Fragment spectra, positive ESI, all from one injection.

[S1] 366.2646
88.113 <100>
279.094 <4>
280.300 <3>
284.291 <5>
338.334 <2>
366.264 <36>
Ion formula probably C21H36NO4+. This scan alone may not settle the call. Confidence 0.65. tR 4.8 min.
Peak formulas, by exact mass: 366.264: C21H36NO4+ precursor | 88.113: C5H14N+

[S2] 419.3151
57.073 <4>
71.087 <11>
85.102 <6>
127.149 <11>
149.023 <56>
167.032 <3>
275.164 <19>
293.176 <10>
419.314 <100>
[M+H]+ of C26H42O4; probably Diisononyl phthalate, CC(C)CCCCCCOC(=O)c1ccccc1C(=O)OCCCCCCC(C)C or a near isomer. Likely class: Benzene and substituted derivatives. Confidence 0.76. tR 4.8 min.
Peak formulas, by exact mass: 419.314: C26H43O4+ precursor | 293.176: C17H25O4+ | 275.164: C17H23O3+ | 149.023: C8H5O3+ | 127.149: C9H19+ | 71.087: C5H11+
Ranked candidates for C26H42O4 [M+H]+: 0.76 Diisononyl phthalate, CC(C)CCCCCCOC(=O)c1ccccc1C(=O)OCCCCCCC(C)C | 0.08 Bis(3,5,5-trimethylhexyl) phthalate, CC(CCOC(=O)c1ccccc1C(=O)OCCC(C)CC(C)(C)C)CC(C)(C)C | 0.16 something else

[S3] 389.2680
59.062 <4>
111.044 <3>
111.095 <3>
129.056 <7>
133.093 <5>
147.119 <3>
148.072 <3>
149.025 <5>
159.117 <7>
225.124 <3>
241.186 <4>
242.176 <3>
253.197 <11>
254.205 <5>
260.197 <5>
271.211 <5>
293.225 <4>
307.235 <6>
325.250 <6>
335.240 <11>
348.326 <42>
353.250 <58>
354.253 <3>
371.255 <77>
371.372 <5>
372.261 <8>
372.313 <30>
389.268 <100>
Ion formula C24H37O4+; adduct and structure open. This scan alone may not settle the call. tR 4.9 min.

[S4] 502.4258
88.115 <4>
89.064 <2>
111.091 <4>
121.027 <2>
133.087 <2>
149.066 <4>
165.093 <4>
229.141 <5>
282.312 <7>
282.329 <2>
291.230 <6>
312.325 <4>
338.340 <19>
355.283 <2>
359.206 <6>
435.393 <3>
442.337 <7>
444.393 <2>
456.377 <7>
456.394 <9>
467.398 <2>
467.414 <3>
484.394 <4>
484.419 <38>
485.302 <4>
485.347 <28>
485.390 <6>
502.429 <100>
Ion formula probably C32H56NO3+. This scan alone may not settle the call. tR 4.9 min.

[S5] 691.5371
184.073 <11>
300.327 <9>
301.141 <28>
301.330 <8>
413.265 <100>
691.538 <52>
Ranked ion formulas (unconfirmed): C37H76N2O7P+, score 0.26. tR 4.9 min.

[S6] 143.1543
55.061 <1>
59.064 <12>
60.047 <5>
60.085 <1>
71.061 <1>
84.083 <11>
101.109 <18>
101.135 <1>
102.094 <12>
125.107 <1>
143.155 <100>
Ion formula probably C8H19N2+. Another ion of the same compound would help confirm this. tR 4.9 min.

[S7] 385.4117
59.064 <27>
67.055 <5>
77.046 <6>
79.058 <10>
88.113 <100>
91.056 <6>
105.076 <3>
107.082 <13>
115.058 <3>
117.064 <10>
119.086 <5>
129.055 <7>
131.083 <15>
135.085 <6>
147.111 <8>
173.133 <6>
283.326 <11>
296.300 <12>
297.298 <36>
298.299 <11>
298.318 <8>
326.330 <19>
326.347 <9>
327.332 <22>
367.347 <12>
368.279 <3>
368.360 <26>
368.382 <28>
Small ions: 173.133 C13H17+, 129.055 C6H9O3+, 119.086 C9H11+, 88.113 C5H14N+, 67.055 C5H7+. tR 4.9 min.

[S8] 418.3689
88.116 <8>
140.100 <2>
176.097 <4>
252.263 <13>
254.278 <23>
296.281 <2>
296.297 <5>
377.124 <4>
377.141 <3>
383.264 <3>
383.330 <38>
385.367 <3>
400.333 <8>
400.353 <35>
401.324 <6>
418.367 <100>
Ion formula C27H48NO2+; adduct and structure open. This scan alone may not settle the call. tR 4.9 min.

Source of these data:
Organism or sample type: Mus musculus
Material: dorsal root ganglia
Time: 16 weeks of age
Treatment: control diet
Strain: C57BL/6
Dataset: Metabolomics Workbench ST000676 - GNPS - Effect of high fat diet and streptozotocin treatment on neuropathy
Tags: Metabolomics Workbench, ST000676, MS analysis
